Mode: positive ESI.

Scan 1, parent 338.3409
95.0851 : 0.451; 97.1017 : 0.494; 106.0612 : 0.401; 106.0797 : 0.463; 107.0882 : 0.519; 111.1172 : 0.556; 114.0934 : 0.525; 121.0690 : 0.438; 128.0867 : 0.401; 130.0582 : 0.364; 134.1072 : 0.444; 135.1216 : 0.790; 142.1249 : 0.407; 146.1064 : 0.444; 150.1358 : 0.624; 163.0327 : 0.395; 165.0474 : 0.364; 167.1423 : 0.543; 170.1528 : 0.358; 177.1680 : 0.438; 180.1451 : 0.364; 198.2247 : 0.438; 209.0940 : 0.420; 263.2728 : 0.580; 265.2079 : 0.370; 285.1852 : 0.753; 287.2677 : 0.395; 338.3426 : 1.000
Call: Ion formula probably C22H44NO+. Much of the strong signal is not assigned to this ion. Elutes at 7.8 min.

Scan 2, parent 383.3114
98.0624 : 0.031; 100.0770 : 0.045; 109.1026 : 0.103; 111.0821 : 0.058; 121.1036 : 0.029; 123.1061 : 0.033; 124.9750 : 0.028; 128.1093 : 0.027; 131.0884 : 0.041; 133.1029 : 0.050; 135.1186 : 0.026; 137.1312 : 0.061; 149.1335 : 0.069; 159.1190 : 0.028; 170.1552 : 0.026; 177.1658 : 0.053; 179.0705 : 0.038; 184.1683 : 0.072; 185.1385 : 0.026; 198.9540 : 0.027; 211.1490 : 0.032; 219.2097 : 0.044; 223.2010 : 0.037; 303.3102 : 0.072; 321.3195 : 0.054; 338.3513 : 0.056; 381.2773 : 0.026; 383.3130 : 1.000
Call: Low-mass fragments fit 170.1552 C10H20NO+, 149.1335 C11H17+. No confident formula. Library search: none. Elutes at 7.8 min.

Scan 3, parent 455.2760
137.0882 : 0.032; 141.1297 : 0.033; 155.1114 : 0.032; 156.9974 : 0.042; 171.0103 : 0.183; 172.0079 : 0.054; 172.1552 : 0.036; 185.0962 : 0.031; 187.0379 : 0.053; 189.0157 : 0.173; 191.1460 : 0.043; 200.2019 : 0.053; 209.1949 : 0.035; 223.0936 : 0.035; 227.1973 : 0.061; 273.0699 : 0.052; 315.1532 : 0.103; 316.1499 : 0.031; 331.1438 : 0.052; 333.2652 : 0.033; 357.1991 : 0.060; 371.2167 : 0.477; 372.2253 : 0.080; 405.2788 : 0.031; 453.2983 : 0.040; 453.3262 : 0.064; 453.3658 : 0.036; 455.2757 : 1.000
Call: Ion formula probably C26H40NaO5+. Elutes at 7.8 min.

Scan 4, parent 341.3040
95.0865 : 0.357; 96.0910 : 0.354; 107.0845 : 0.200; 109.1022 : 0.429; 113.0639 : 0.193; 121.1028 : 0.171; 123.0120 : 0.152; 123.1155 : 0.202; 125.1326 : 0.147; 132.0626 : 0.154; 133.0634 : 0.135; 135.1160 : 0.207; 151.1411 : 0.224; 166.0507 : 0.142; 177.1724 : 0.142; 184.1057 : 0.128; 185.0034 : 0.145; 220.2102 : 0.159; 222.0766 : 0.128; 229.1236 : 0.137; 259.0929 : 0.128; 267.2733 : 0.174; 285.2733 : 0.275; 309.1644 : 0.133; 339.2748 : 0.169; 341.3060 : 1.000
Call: The ion is C21H41O3+. Elutes at 7.9 min.

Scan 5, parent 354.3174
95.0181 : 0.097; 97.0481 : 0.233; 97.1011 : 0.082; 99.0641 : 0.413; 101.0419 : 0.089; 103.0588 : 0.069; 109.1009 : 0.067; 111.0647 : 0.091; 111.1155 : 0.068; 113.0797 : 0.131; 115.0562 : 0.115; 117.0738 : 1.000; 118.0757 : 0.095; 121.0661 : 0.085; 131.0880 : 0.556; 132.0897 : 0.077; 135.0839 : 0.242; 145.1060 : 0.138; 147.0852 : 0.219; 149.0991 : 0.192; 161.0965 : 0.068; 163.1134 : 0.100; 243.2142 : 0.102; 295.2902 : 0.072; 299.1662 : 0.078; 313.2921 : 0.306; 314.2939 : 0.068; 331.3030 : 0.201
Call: Low-mass fragments fit 109.1009 C8H13+, 97.1011 C7H13+. No confident formula. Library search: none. Elutes at 7.9 min.

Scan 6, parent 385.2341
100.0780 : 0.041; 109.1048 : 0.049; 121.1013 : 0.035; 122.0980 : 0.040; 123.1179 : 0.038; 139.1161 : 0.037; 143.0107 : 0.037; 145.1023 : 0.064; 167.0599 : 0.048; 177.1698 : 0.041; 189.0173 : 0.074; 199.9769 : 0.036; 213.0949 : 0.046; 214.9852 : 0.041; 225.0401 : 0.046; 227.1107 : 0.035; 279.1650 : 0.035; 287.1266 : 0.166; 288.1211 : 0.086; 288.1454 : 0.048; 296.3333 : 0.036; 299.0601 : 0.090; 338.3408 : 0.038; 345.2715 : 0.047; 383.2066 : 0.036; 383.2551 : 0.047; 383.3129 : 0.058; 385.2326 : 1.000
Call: Low-mass fragments fit 145.1023 C11H13+, 123.1179 C9H15+, 121.1013 C9H13+. No confident formula. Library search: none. Elutes at 7.9 min.

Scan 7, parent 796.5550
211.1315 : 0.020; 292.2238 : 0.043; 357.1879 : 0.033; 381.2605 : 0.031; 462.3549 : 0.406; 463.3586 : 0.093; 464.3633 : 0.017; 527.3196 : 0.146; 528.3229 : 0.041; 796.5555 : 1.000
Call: [M+Na]+ of C42H79NO11; a weak lead is Rhizoleucinoside, CCCCCCCC(CC(=O)NC(CO)CC(C)C)OC(=O)CC(CCCCCCC)OC(=O)CC(CCCCCCC)OC1OC(C)C(O)C(O)C1O or something close to it. Confidence 0.65. Elutes at 8.0 min.
Structure candidates for C42H79NO11 [M+Na]+, most likely first: 0.65 Rhizoleucinoside, CCCCCCCC(CC(=O)NC(CO)CC(C)C)OC(=O)CC(CCCCCCC)OC(=O)CC(CCCCCCC)OC1OC(C)C(O)C(O)C1O; 0.35 something else
Fragment ions: 796.5555: C42H79NNaO11+ precursor; 462.3549: C26H49NNaO4+; 357.1879: C16H30NaO7+; 292.2238: C16H31NNaO2+; 211.1315: C10H20NaO3+

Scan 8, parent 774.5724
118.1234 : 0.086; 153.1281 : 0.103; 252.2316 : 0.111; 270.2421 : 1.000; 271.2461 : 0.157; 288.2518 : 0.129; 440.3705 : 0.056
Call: [M+H]+ of C42H79NO11; a weak lead is Rhizoleucinoside, CCCCCCCC(CC(=O)NC(CO)CC(C)C)OC(=O)CC(CCCCCCC)OC(=O)CC(CCCCCCC)OC1OC(C)C(O)C(O)C1O or something close to it. Confidence 0.52. Elutes at 8.0 min.
Structure candidates for C42H79NO11 [M+H]+, most likely first: 0.52 Rhizoleucinoside, CCCCCCCC(CC(=O)NC(CO)CC(C)C)OC(=O)CC(CCCCCCC)OC(=O)CC(CCCCCCC)OC1OC(C)C(O)C(O)C1O; 0.48 something else
Fragment ions: 270.2421: C16H32NO2+; 252.2316: C16H30NO+; 153.1281: C10H17O+; 118.1234: C6H16NO+

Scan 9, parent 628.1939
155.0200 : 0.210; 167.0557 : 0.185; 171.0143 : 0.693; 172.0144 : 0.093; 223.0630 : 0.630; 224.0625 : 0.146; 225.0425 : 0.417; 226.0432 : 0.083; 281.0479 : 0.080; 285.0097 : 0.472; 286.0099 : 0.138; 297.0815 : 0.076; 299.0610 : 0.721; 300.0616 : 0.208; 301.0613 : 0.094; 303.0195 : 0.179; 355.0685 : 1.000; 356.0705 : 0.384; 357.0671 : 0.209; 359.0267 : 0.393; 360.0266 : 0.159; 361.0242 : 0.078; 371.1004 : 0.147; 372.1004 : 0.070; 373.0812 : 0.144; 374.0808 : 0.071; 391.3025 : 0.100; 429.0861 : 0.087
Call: Likely siloxane background ion. Confidence 0.95. Elutes at 8.2 min.

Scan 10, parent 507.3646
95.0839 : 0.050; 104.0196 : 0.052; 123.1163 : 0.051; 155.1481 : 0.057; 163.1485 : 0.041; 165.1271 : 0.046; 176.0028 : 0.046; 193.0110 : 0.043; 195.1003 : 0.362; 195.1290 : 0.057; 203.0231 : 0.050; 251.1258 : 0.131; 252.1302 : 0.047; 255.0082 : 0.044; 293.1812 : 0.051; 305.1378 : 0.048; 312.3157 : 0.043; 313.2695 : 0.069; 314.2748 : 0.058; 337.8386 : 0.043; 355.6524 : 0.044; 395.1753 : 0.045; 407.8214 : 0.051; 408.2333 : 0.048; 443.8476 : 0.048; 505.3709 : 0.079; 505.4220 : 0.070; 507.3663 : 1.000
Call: Ion formula probably C28H52NaO6+. Elutes at 8.3 min.

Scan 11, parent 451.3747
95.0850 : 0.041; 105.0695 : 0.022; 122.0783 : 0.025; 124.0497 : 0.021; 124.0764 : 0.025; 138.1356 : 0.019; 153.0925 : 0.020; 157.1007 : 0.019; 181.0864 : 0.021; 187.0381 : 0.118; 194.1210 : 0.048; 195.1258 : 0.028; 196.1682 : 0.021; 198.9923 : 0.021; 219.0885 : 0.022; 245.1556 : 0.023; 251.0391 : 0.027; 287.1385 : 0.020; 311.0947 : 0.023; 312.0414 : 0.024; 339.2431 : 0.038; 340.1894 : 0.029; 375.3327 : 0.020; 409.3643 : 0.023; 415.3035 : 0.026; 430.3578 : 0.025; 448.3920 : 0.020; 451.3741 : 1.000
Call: Neutral losses: C2H2O to 409.3643. Low-mass fragments fit 157.1007 C12H13+, 124.0764 C7H10NO+, 105.0695 C8H9+, 95.0850 C7H11+. No confident formula. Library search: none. Elutes at 8.3 min.

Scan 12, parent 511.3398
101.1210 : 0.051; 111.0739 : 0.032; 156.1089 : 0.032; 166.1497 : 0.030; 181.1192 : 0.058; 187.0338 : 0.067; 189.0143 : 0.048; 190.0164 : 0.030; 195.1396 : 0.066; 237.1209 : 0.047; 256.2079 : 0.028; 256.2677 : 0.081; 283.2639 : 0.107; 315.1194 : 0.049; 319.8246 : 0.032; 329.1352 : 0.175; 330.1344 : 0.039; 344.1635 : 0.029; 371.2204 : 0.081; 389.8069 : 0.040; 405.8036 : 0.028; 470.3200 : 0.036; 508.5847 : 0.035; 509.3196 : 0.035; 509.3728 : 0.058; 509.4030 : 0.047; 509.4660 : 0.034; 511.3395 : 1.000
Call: Ion formula probably C30H48NaO5+. Elutes at 8.4 min.

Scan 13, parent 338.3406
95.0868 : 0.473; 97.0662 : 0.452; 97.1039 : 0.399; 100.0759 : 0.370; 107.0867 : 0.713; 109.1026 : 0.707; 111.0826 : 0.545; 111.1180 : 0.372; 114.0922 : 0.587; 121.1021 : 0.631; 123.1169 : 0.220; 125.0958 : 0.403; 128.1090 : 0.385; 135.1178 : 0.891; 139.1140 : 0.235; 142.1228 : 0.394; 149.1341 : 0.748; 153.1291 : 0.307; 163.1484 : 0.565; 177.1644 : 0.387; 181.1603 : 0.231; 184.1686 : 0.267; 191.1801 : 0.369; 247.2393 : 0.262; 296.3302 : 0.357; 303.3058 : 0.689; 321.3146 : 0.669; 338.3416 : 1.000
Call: Ion C22H44NO+, likely [M+H]+ of C22H43NO; structure open. Confidence 0.96. Elutes at 8.4 min.
Fragment ions: 338.3416: C22H44NO+ precursor; 321.3146: C22H41O+ (loss of NH3); 303.3058: C22H39+ (loss of H2O + NH3); 296.3302: C20H42N+ (loss of C2H2O); 177.1644: C13H21+ (loss of C9H23NO); 163.1484: C12H19+ (loss of C10H25NO); 142.1228: C8H16NO+ (loss of C14H28); 135.1178: C10H15+; 125.0958: C8H13O+; 123.1169: C9H15+; 121.1021: C9H13+; 114.0922: C6H12NO+; 111.1180: C8H15+; 107.0867: C8H11+; 100.0759: C5H10NO+

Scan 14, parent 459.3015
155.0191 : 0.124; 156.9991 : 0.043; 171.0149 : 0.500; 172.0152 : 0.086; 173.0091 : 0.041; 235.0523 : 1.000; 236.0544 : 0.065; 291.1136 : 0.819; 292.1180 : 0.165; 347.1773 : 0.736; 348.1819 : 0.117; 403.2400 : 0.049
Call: Ion C28H44O3P+, likely [M+H]+ of C28H43O3P; structure open. Confidence 0.88. Elutes at 8.5 min.
Structure candidates for C28H43O3P [M+H]+, most likely first: 0.49 bis(2,4-ditert-butylphenyl) hydrogen phosphite, CC(C)(C)c1ccc(OP(O)Oc2ccc(C(C)(C)C)cc2C(C)(C)C)c(C(C)(C)C)c1; 0.03 bis(3,5-ditert-butylphenyl) hydrogen phosphite, CC(C)(C)c1cc(OP(O)Oc2cc(C(C)(C)C)cc(C(C)(C)C)c2)cc(C(C)(C)C)c1; 0.03 bis(3,4-ditert-butylphenyl) hydrogen phosphite, CC(C)(C)c1ccc(OP(O)Oc2ccc(C(C)(C)C)c(C(C)(C)C)c2)cc1C(C)(C)C; 0.45 something else
Fragment ions: 403.2400: C24H36O3P+ (loss of C4H8); 347.1773: C20H28O3P+ (loss of C8H16); 291.1136: C16H20O3P+ (loss of C12H24); 235.0523: C12H12O3P+

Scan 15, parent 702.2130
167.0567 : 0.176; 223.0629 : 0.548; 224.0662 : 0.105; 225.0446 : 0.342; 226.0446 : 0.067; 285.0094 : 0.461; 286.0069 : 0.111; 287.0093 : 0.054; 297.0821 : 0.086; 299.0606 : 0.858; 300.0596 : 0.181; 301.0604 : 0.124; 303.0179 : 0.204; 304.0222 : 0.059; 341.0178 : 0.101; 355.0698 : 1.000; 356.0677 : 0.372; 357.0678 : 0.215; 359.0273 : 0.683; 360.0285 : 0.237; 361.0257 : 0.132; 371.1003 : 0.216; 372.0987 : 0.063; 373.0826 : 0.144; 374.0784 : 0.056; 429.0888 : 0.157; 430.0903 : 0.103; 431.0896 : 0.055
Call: Likely siloxane background ion. Confidence 0.95. Elutes at 8.6 min.

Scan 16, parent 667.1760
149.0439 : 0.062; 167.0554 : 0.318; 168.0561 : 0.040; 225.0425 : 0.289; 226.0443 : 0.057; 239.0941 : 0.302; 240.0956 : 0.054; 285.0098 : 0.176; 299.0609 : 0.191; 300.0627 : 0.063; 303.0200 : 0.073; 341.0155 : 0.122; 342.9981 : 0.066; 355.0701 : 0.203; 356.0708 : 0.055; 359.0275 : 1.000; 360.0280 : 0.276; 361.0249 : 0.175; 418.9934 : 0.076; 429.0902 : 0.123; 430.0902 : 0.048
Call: Likely siloxane background ion. Confidence 0.95. Elutes at 8.6 min.

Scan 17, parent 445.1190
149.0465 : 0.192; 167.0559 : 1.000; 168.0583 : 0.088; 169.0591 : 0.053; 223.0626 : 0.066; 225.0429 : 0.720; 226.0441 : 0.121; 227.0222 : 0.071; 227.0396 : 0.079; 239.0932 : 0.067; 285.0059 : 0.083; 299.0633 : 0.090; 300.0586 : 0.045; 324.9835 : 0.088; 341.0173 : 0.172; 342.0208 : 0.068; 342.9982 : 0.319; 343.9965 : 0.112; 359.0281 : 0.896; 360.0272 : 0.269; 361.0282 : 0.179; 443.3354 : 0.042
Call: Likely siloxane background ion. Confidence 0.95. Elutes at 8.7 min.

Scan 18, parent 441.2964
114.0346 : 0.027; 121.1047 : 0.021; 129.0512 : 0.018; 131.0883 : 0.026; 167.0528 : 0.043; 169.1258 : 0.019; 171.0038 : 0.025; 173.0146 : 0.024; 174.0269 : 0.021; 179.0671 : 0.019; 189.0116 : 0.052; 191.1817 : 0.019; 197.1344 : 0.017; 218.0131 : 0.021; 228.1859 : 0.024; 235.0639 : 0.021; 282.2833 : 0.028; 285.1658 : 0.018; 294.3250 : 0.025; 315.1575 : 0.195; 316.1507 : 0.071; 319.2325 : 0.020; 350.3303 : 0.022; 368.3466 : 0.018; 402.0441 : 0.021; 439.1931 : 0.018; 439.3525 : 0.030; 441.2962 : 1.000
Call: Ion formula probably C26H42NaO4+. Elutes at 8.7 min.

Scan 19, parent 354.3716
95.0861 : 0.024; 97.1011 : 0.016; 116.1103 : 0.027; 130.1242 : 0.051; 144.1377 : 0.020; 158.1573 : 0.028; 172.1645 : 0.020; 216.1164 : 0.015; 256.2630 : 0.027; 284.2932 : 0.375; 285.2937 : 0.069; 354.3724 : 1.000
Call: The ion is C23H48NO+. Elutes at 8.7 min.

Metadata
Mass spectrometer: maXis
Method: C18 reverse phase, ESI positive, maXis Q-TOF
Run type: blank
Project: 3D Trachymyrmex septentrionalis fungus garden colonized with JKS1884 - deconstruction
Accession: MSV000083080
